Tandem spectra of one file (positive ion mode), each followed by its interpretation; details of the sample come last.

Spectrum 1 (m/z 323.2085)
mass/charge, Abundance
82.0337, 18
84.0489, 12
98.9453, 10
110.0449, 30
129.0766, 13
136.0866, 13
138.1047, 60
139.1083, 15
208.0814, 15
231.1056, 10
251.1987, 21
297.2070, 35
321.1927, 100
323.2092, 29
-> Fragments with one fitting formula: 136.0866 C7H10N3+. Observed at 254 s.

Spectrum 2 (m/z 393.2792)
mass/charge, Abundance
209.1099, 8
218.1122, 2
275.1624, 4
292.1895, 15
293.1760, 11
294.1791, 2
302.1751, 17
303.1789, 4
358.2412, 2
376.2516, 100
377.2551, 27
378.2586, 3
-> Tentative formulas, best first: C19H41N2O4S+ (40% of fragment height). The first would be C19H40N2O4S as [M+H]+. If C19H41N2O4S+: assigned ions: 376.2516 C19H38NO4S+, 209.1099 C11H17N2S+. Losses from the precursor: NH3 to 376.2516. Observed at 265 s.

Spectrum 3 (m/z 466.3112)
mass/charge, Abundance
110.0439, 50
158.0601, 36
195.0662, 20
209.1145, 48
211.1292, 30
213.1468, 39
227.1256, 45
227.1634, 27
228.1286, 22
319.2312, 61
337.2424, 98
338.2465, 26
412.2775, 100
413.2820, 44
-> Losses from the precursor: 3 H2O to 412.2775. Observed at 232 s.

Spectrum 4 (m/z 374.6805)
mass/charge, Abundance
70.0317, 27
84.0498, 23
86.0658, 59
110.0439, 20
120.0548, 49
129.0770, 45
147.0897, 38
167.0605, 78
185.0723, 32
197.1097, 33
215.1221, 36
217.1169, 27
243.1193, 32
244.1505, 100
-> Unassigned. Observed at 164 s.

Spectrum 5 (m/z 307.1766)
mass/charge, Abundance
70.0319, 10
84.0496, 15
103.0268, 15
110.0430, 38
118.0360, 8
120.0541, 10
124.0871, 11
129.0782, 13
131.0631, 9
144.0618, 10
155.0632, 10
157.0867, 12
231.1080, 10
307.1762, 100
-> Fragments with one fitting formula: 157.0867 C8H13O3+. Observed at 244 s.

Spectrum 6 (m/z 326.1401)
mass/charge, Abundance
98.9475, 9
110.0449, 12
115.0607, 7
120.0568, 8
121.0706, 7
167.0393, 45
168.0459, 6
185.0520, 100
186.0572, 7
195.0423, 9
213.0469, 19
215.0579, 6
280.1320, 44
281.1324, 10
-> Ion C19H20NO4+, likely [M+H]+ of C19H19NO4; structure open. Some main peaks are unassigned, so the spectrum may be mixed. Observed at 277 s.

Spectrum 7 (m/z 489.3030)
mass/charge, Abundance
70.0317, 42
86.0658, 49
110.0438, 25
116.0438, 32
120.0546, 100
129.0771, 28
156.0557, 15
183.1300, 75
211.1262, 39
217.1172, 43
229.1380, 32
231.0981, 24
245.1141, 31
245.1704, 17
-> Fragments with one fitting formula: 156.0557 C9H6N3+. Observed at 202 s.

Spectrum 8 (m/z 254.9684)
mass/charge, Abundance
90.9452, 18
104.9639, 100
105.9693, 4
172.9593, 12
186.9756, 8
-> Reads as inorganic or metal-containing ion. (p = 0.80). Observed at 562 s.

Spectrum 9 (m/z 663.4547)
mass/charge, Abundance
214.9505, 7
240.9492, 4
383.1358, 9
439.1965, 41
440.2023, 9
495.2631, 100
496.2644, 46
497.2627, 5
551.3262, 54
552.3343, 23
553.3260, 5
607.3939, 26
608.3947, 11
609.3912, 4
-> Best ion formula, uncertain: C42H64O4P+. This spectrum alone may not be enough to confirm it. Observed at 510 s.

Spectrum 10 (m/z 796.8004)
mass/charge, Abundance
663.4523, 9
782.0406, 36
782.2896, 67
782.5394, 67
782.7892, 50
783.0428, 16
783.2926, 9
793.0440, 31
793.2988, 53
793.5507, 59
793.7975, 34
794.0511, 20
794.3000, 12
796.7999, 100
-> No confident match or formula. Observed at 509 s.

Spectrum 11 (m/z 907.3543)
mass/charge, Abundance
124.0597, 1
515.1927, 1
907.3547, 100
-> Best ion formula, uncertain: C42H60NaO20+. This scan alone may not settle the call. (p = 0.70). Observed at 394 s.

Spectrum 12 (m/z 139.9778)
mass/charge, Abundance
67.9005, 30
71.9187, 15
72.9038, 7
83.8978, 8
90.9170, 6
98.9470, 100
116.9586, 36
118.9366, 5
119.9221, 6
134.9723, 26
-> Reads as inorganic or metal-containing ion. (p = 0.80). Observed at 576 s.

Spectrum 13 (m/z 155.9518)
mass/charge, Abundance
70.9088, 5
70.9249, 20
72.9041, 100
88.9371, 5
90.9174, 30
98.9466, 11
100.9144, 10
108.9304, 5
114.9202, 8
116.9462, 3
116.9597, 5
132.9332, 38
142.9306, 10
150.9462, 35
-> Reads as inorganic or metal-containing ion. (p = 0.80). Observed at 571 s.

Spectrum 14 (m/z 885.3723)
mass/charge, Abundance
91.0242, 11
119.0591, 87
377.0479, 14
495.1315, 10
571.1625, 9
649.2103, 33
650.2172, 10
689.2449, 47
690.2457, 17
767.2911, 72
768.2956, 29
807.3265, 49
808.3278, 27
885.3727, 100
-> Best ion formula, uncertain: C42H61O20+. Another ion of the same compound would help confirm this. Observed at 395 s.

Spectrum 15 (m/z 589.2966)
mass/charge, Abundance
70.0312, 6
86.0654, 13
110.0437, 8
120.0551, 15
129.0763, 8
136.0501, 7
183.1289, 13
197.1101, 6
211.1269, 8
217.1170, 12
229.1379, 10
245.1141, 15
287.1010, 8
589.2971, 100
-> Unassigned. Observed at 220 s.

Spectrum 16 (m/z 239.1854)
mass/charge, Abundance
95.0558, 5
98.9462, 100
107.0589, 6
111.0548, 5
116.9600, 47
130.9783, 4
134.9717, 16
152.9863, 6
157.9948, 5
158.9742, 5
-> Reads as inorganic or metal-containing ion. (p = 0.80). Observed at 283 s.

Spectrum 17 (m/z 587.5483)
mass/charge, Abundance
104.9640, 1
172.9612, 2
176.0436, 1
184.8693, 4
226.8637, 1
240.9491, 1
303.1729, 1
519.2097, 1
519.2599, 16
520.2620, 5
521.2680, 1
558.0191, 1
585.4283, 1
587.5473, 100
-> Reads as inorganic or metal-containing ion. This scan alone may not settle the call. (p = 0.78). Observed at 423 s.

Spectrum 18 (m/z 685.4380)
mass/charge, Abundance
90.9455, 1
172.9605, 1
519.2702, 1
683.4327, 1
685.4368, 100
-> Best ion formula, uncertain: C42H63NaO4P+. Another ion of the same compound would help confirm this. Observed at 483 s.

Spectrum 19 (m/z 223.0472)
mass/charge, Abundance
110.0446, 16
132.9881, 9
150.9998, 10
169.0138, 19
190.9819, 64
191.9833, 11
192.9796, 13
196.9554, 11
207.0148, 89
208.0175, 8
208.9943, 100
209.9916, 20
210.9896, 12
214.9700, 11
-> Losses from the precursor: 3 H2O to 169.0138. Observed at 243 s.

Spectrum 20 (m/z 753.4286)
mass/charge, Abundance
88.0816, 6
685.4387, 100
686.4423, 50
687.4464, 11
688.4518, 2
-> Tentative formulas, best first: C40H67O9P2+ (86% of fragment height). Observed at 504 s.

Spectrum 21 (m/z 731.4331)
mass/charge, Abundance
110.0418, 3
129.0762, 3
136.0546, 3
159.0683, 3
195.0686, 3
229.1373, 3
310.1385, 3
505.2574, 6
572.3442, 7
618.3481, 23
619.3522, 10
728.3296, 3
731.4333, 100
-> Unassigned. Observed at 280 s.

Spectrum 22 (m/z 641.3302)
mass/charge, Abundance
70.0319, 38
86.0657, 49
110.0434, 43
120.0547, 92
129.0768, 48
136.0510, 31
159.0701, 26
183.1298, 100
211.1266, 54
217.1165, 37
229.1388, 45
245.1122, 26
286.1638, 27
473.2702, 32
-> Not annotated. Observed at 197 s.

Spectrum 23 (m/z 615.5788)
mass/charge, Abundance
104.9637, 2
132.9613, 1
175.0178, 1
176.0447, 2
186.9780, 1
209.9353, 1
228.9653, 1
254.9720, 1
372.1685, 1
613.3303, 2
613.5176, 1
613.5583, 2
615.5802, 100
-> Reads as inorganic or metal-containing ion. (p = 0.65). Observed at 535 s.

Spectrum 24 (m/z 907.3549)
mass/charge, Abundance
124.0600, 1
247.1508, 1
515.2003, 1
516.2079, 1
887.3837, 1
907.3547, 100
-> Best ion formula, uncertain: C42H60NaO20+. This scan alone may not settle the call. Observed at 400 s.

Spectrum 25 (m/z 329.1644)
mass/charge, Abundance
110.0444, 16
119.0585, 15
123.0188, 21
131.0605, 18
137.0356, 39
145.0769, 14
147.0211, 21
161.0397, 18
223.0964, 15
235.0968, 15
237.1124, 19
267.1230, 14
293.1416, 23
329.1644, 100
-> Likely calcium adduct ion: CaC16H28NO2Na+. (p = 0.52). Observed at 217 s.

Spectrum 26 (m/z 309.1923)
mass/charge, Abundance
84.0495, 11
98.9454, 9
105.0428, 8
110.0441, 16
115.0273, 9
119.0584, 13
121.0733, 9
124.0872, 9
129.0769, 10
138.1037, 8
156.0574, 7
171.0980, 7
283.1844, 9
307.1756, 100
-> Tentative formulas, best first: C15H25N4O3+ (51% of fragment height). Observed at 242 s.

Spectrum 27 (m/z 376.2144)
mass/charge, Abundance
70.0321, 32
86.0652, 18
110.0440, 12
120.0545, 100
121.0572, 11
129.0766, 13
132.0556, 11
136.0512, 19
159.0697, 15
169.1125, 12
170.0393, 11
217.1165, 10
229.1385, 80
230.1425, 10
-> Fragments with one fitting formula: 132.0556 C7H6N3+. Observed at 181 s.

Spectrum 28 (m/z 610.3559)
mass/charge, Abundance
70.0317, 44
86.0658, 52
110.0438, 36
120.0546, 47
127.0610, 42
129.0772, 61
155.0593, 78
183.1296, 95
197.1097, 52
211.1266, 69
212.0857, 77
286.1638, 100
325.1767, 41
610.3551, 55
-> No annotation. Observed at 167 s.

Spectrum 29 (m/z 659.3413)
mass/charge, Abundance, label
70.0318, 11, 
120.0545, 20, 
141.0786, 23, 
169.0763, 43, C11H9N2+
199.0897, 26, 
217.1166, 11, 
227.0864, 49, 
229.1021, 18, 
245.1121, 12, 
247.1141, 10, C7H15N6O4+
344.1726, 100, C17H22N5O3+
345.1756, 19, 
491.2465, 14, C19H35N6O9+ loss of C13H12
659.3411, 22, C32H47N6O9+ precursor
-> Best ion formula, uncertain: C32H47N6O9+. This spectrum alone may not be enough to confirm it. (p = 0.72). Observed at 182 s.
Chance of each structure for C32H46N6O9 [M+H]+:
  CC(N)C(=O)N1CCCC1C(=O)NC(Cc1ccccc1)C(=O)N1CCCC1C(=O)NC(CCC(=O)O)C(=O)NC(C(=O)O)C(C)C (in silico), p=15%
  other, p=85%

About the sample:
Organism: Paenibacillus
Instrument: impact HD
Study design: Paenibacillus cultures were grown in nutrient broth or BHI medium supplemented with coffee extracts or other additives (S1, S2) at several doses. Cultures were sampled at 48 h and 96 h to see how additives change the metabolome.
Preparation in this study: Culture extracts by C18 SPE eluted with methanol; UltiMate 3000 UPLC, Kinetex C18 column (50x2.1 mm), Bruker maXis Impact Q-TOF, ESI positive mode.
Treatment: coffee extract
Medium: Nutrient Broth
Time: 48 h
Material: bacterial culture extract
Data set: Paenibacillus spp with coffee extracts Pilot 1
Keywords: Paenibacillus, Coffee
